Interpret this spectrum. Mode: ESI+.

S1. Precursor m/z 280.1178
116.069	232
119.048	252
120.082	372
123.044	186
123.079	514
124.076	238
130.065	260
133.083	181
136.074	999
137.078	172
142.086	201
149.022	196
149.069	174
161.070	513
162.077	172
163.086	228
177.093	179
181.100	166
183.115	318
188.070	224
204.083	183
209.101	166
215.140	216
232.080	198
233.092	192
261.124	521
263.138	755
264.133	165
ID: Likely formula C14H17NO5 ([M+H]+, ion C14H18NO5+). Observed at 0.7 min.

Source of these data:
Source: Homo sapiens
Instrument: maXis
Study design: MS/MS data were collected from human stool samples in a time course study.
Material: stool
Method: maXis instrument, MS/MS
Data set: Human Stool Study from Human Stool
